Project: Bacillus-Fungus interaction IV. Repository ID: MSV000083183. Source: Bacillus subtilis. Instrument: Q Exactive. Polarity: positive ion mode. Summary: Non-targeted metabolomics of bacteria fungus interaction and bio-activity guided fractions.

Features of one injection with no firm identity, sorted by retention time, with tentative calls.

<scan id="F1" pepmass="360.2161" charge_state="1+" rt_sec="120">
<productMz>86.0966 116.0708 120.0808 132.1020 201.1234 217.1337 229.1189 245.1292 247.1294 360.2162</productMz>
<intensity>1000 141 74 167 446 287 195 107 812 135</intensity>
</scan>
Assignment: Ion C16H30N3O6+, likely [M+H]+ of C16H29N3O6; structure open.
Possible structures for C16H29N3O6 [M+H]+ (probability): Leu-Asp-Leu, CC(C)CC(N)C(=O)NC(CC(=O)O)C(=O)NC(CC(C)C)C(=O)O, p=0.05; Leu-Asp-Ile, CCC(C)C(NC(=O)C(CC(=O)O)NC(=O)C(N)CC(C)C)C(=O)O, p=0.04; Ile-Asp-Leu, CCC(C)C(N)C(=O)NC(CC(=O)O)C(=O)NC(CC(C)C)C(=O)O, p=0.03; not listed, p=0.88

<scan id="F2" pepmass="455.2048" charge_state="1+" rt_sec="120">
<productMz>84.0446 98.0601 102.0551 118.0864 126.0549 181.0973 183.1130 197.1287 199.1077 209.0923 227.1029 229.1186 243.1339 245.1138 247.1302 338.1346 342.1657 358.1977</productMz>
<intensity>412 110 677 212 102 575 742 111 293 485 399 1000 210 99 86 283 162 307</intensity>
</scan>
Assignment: By mass alone: 118.0864 C5H12NO2+, 102.0551 C4H8NO2+, 84.0446 C4H6NO+. Often a marker: 84.0446 (glutamate or glutamine fragment); isomers are possible. No formula scored well. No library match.

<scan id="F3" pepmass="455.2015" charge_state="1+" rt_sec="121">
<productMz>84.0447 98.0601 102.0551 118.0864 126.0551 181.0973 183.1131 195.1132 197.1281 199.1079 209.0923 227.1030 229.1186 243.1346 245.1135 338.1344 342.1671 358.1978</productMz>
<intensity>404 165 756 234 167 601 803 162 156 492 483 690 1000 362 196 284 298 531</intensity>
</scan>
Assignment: By mass alone: 118.0864 C5H12NO2+, 102.0551 C4H8NO2+, 84.0447 C4H6NO+. Often a marker: 84.0447 (glutamate or glutamine fragment); isomers are possible. No formula scored well. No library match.

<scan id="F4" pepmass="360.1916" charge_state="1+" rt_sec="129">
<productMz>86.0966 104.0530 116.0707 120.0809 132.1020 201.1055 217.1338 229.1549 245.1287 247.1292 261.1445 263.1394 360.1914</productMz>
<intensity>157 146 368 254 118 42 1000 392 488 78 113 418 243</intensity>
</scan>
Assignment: Fragments: 245.1287 C14H17N2O2+, 217.1338 C13H17N2O+. [M+H]+ of C19H25N3O4; probably Pro-Phe-Pro, O=C(NC(Cc1ccccc1)C(=O)N1CCCC1C(=O)O)C1CCCN1 or a near isomer. Likely class: Polypeptides.
Possible structures for C19H25N3O4 [M+H]+ (probability): Pro-Phe-Pro, O=C(NC(Cc1ccccc1)C(=O)N1CCCC1C(=O)O)C1CCCN1, p=0.74; Phe-Pro-Pro, NC(Cc1ccccc1)C(=O)N1CCCC1C(=O)N1CCCC1C(=O)O, p=0.08; not listed, p=0.18

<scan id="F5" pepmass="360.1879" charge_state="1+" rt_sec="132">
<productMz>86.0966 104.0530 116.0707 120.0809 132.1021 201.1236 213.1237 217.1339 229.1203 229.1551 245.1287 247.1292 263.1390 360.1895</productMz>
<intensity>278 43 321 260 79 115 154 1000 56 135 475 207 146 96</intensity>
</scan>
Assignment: By mass alone: 120.0809 C8H10N+, 116.0707 C5H10NO2+, 86.0966 C5H12N+. Often a marker: 120.0809 (phenylalanine immonium), 86.0966 (leucine or isoleucine immonium); isomers are possible. No formula scored well. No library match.

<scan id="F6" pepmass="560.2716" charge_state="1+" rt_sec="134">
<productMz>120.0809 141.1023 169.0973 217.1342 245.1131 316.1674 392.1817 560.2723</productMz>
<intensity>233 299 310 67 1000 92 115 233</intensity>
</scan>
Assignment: [M+H]+ of C27H37N5O8; probably CC(N)C(=O)N1CCCC1C(=O)NC(Cc1ccccc1)C(=O)N1CCCC1C(=O)NC(CCC(=O)O)C(=O)O or a near isomer. Likely class: Polypeptides.
Possible structures for C27H37N5O8 [M+H]+ (probability): CC(N)C(=O)N1CCCC1C(=O)NC(Cc1ccccc1)C(=O)N1CCCC1C(=O)NC(CCC(=O)O)C(=O)O, p=0.77; not listed, p=0.23

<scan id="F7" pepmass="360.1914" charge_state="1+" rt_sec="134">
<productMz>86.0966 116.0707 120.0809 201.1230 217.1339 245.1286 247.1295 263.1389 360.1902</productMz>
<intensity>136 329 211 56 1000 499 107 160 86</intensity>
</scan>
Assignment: [M+H]+ of C19H25N3O4; probably Pro-Phe-Pro, O=C(NC(Cc1ccccc1)C(=O)N1CCCC1C(=O)O)C1CCCN1 or a near isomer. Likely class: Polypeptides.
Possible structures for C19H25N3O4 [M+H]+ (probability): Pro-Phe-Pro, O=C(NC(Cc1ccccc1)C(=O)N1CCCC1C(=O)O)C1CCCN1, p=0.75; Phe-Pro-Pro, NC(Cc1ccccc1)C(=O)N1CCCC1C(=O)N1CCCC1C(=O)O, p=0.08; not listed, p=0.17

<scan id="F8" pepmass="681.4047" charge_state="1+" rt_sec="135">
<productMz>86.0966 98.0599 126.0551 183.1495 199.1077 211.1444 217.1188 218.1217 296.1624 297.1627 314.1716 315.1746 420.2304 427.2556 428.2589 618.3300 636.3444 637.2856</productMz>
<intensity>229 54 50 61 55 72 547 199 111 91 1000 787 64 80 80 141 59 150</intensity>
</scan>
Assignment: By mass alone: 126.0551 C6H8NO2+, 98.0599 C5H8NO+, 86.0966 C5H12N+. Often a marker: 86.0966 (leucine or isoleucine immonium); isomers are possible. No formula scored well. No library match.
